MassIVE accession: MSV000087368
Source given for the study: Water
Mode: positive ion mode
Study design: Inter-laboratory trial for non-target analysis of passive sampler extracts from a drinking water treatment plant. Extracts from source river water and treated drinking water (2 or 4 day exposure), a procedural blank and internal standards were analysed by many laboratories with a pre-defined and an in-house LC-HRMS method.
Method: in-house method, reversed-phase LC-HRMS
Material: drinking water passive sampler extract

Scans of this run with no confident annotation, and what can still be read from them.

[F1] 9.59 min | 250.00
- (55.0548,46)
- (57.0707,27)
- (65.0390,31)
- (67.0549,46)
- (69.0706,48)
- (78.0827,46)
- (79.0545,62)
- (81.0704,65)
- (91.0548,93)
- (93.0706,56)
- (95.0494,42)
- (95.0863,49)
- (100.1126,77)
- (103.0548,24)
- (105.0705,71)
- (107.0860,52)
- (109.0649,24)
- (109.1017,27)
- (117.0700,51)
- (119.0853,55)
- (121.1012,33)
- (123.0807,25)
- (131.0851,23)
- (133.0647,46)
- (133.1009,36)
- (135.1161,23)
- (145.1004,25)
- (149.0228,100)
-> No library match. No formula scored well. Low-mass fragments fit 95.0494 C6H7O+.

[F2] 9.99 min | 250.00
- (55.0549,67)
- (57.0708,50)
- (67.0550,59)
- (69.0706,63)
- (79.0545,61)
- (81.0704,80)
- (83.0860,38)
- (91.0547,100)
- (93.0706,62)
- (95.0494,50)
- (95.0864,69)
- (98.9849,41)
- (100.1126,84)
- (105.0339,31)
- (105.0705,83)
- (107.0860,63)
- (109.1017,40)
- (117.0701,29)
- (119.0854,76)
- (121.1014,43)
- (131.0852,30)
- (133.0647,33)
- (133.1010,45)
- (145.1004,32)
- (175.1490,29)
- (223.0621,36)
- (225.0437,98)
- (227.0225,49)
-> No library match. No formula scored well. Low-mass fragments fit 95.0494 C6H7O+.

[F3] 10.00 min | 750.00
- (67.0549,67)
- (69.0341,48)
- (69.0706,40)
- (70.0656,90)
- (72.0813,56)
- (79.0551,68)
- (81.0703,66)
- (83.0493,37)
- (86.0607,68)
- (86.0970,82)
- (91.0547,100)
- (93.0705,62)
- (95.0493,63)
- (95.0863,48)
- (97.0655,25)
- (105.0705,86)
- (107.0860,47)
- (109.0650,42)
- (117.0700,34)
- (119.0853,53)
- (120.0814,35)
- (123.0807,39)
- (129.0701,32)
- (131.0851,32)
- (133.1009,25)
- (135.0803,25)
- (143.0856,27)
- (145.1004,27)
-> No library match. No formula scored well. Low-mass fragments fit 143.0856 C11H11+, 129.0701 C10H9+, 119.0853 C9H11+, 117.0700 C9H9+, 109.0650 C7H9O+, 107.0860 C8H11+, 95.0493 C6H7O+, 91.0547 C7H7+, 83.0493 C5H7O+, 81.0703 C6H9+, 72.0813 C4H10N+, 70.0656 C4H8N+.
